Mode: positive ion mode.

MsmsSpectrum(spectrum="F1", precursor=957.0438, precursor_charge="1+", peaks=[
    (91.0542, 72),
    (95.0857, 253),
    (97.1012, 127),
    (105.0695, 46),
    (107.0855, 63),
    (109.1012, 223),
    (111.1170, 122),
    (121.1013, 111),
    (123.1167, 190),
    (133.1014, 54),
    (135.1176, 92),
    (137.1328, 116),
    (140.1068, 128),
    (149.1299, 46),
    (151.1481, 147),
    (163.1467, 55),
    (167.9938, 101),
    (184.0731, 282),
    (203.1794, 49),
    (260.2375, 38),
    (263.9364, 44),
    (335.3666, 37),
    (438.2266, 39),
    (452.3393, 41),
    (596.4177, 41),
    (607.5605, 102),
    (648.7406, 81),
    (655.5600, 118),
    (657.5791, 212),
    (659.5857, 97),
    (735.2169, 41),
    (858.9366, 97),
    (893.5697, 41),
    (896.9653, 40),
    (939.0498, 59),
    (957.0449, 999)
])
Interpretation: Fragments with one fitting formula: 151.1481 C11H19+, 137.1328 C10H17+, 135.1176 C10H15+, 133.1014 C10H13+, 123.1167 C9H15+, 121.1013 C9H13+, 111.1170 C8H15+, 109.1012 C8H13+, 107.0855 C8H11+, 105.0695 C8H9+, 97.1012 C7H13+, 95.0857 C7H11+, 91.0542 C7H7+. Formula: undetermined. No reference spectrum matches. tR 76.0 min.

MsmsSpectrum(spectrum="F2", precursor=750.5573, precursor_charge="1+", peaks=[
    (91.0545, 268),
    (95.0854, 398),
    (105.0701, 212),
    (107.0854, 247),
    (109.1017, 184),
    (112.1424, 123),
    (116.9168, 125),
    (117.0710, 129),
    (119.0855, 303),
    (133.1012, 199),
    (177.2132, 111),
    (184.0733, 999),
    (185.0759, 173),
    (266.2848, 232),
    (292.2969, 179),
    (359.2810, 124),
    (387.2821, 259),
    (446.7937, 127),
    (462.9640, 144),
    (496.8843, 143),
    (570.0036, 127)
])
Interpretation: Fragments with one fitting formula: 133.1012 C10H13+, 119.0855 C9H11+, 117.0710 C9H9+, 109.1017 C8H13+, 107.0854 C8H11+, 105.0701 C8H9+, 95.0854 C7H11+, 91.0545 C7H7+. Formula: undetermined. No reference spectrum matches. tR 76.1 min.

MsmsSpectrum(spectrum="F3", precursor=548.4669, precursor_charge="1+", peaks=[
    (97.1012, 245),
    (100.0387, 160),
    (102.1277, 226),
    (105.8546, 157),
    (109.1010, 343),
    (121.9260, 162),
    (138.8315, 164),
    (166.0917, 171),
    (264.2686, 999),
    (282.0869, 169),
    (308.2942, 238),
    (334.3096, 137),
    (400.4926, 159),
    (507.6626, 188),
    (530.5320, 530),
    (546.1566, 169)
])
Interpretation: Fragments with one fitting formula: 109.1010 C8H13+, 102.1277 C6H16N+, 97.1012 C7H13+. Formula: undetermined. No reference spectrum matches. tR 76.1 min.

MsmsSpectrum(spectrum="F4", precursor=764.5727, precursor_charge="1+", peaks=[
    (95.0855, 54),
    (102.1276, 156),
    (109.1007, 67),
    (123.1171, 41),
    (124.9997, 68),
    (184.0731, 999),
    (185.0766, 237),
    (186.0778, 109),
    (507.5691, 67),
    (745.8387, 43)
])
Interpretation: Fragments with one fitting formula: 109.1007 C8H13+, 102.1276 C6H16N+, 95.0855 C7H11+. Formula: undetermined. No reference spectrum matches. tR 76.2 min.

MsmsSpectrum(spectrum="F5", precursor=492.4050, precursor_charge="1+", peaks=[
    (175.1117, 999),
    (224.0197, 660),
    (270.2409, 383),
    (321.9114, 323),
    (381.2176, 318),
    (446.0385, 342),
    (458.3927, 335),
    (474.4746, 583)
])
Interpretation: Best ion formula, uncertain: C30H54NO4+. tR 76.2 min.

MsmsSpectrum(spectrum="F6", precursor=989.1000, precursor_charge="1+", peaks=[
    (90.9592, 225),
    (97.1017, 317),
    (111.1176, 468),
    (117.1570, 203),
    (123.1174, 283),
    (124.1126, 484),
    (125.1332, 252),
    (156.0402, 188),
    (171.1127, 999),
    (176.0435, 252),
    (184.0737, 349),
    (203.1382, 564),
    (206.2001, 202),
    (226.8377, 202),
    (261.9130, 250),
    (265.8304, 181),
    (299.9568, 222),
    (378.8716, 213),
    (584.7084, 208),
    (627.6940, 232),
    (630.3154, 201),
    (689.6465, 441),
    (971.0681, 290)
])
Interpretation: Fragments with one fitting formula: 125.1332 C9H17+, 124.1126 C8H14N+, 123.1174 C9H15+, 111.1176 C8H15+, 97.1017 C7H13+. Formula: undetermined. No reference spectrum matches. tR 76.3 min.

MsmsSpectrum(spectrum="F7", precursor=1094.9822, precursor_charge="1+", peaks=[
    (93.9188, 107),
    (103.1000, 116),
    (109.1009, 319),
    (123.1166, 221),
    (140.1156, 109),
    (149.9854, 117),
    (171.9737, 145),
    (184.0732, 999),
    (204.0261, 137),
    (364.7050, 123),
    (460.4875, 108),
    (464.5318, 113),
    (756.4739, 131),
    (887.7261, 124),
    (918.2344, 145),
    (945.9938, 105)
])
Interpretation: Fragments with one fitting formula: 123.1166 C9H15+, 109.1009 C8H13+. Formula: undetermined. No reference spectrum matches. tR 76.3 min.

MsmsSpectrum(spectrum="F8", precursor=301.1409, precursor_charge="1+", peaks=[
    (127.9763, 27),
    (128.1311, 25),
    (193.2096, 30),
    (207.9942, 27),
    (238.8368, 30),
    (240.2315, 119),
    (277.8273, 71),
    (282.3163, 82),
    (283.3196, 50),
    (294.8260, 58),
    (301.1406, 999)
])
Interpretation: Best ion formula, uncertain: C16H22NaO4+. tR 76.4 min.

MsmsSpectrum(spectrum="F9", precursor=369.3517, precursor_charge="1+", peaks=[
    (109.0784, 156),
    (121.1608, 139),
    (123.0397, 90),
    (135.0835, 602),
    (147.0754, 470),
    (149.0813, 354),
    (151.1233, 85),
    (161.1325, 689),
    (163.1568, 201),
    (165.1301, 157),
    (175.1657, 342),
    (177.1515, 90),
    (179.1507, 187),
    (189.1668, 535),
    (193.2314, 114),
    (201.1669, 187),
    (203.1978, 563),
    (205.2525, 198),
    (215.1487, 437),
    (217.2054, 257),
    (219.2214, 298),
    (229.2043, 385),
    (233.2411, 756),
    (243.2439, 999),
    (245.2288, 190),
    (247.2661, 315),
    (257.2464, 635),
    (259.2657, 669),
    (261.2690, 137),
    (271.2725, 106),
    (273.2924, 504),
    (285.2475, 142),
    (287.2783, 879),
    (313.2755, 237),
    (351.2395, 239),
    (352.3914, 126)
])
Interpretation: Ion formula C27H45+; adduct and structure open. A better scan would help confirm this. Some main peaks are unassigned, so the spectrum may be mixed. tR 76.6 min.

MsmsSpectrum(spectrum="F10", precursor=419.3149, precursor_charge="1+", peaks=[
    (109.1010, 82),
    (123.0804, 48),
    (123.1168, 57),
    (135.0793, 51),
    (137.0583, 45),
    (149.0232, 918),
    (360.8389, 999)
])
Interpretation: Ion C26H43O4+, likely [M+H]+ of C26H42O4; structure open. tR 76.6 min.

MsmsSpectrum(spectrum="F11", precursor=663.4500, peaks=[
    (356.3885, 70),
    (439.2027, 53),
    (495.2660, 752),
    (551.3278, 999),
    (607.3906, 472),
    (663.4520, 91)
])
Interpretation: [M+H]+ of C42H63O4P, probably Tris(2,4-di-tert-butylphenyl)phosphate, CC(C)(C)c1ccc(OP(=O)(Oc2ccc(C(C)(C)C)cc2C(C)(C)C)Oc2ccc(C(C)(C)C)cc2C(C)(C)C)c(C(C)(C)C)c1. Likely class: Organic phosphoric acids and derivatives. Estimated probability 0.79. tR 76.7 min.
Annotated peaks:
- 439.2027 C26H32O4P+
- 495.2660 C30H40O4P+ (C12H24 lost)
- 551.3278 C34H48O4P+ (C8H16 lost)
- 607.3906 C38H56O4P+ (C4H8 lost)
- 663.4520 C42H64O4P+ (precursor)
Ranked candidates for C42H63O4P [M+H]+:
- Tris(2,4-di-tert-butylphenyl)phosphate, CC(C)(C)c1ccc(OP(=O)(Oc2ccc(C(C)(C)C)cc2C(C)(C)C)Oc2ccc(C(C)(C)C)cc2C(C)(C)C)c(C(C)(C)C)c1 (0.79)
- tris(3,5-ditert-butylphenyl) phosphate, CC(C)(C)c1cc(OP(=O)(Oc2cc(C(C)(C)C)cc(C(C)(C)C)c2)Oc2cc(C(C)(C)C)cc(C(C)(C)C)c2)cc(C(C)(C)C)c1 (0.04)
- something else (0.17)

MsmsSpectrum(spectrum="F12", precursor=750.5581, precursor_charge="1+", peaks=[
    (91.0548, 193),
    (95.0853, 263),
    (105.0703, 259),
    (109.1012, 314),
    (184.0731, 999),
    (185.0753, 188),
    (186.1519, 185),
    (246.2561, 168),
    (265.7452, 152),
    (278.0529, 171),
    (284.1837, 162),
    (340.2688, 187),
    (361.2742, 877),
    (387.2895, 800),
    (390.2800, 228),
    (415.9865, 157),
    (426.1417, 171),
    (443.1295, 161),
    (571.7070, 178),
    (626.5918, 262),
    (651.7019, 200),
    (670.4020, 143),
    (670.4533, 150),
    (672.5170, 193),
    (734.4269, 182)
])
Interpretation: Fragments with one fitting formula: 109.1012 C8H13+, 105.0703 C8H9+, 95.0853 C7H11+, 91.0548 C7H7+. Formula: undetermined. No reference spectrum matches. tR 77.0 min.

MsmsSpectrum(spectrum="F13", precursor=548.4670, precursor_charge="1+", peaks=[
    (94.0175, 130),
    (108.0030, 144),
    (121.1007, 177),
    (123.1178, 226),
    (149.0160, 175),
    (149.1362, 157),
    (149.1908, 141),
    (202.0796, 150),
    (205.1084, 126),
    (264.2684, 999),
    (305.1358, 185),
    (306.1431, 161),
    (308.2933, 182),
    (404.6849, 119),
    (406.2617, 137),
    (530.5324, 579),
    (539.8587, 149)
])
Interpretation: Best ion formula, uncertain: C34H62NO4+. A better scan would help confirm this. tR 77.1 min.

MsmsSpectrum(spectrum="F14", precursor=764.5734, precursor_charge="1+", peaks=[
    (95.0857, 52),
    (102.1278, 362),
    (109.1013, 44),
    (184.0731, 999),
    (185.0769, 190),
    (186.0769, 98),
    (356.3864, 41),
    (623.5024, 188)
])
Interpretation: Fragments with one fitting formula: 102.1278 C6H16N+, 95.0857 C7H11+. Formula: undetermined. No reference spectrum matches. tR 77.4 min.

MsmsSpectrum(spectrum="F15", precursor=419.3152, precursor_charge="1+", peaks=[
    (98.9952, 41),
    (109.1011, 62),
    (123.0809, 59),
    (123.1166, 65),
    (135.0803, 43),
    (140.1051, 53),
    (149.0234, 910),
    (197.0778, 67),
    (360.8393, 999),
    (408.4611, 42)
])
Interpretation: Ion C26H43O4+, likely [M+H]+ of C26H42O4; structure open. tR 77.7 min.

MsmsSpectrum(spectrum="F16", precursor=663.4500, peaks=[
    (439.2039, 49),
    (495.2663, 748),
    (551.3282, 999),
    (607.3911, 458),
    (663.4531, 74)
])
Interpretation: [M+H]+ of C42H63O4P, probably Tris(2,4-di-tert-butylphenyl)phosphate, CC(C)(C)c1ccc(OP(=O)(Oc2ccc(C(C)(C)C)cc2C(C)(C)C)Oc2ccc(C(C)(C)C)cc2C(C)(C)C)c(C(C)(C)C)c1. Likely class: Organic phosphoric acids and derivatives. Estimated probability 0.80. tR 77.8 min.
Annotated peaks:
- 439.2039 C26H32O4P+
- 495.2663 C30H40O4P+ (C12H24 lost)
- 551.3282 C34H48O4P+ (C8H16 lost)
- 607.3911 C38H56O4P+ (C4H8 lost)
- 663.4531 C42H64O4P+ (precursor)
Ranked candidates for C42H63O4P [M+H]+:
- Tris(2,4-di-tert-butylphenyl)phosphate, CC(C)(C)c1ccc(OP(=O)(Oc2ccc(C(C)(C)C)cc2C(C)(C)C)Oc2ccc(C(C)(C)C)cc2C(C)(C)C)c(C(C)(C)C)c1 (0.80)
- tris(3,5-ditert-butylphenyl) phosphate, CC(C)(C)c1cc(OP(=O)(Oc2cc(C(C)(C)C)cc(C(C)(C)C)c2)Oc2cc(C(C)(C)C)cc(C(C)(C)C)c2)cc(C(C)(C)C)c1 (0.04)
- something else (0.16)

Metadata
Species: Mus musculus; MERS coronavirus
Mass spectrometer: LTQ Orbitrap Velos
Preparation in this study: MPLEx chloroform/methanol extraction of lung homogenate; lipid (organic) phase analysed by LC-MS/MS on an LTQ Orbitrap Velos, positive mode, HSS T3 column.
Study design: Lipidomics of lungs from hDPP4 transgenic mice infected with mouse-adapted icMERS-CoV at two doses, compared with mock-infected controls, sampled on days 2, 4 and 7. The study is part of a multi-omics compendium of host responses to viral infection.
Time: day 7
Strain: C57BL/6J-hDPP4
Treatment: icMERS-CoV MA1 infection, 5x10^6 pfu
Method: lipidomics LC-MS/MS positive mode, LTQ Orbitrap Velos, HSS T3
Material: lung
Dose: 5x10^6 pfu
Dataset: Mouse lung lipidome response to an icMERS coronavirus MM001
Keywords: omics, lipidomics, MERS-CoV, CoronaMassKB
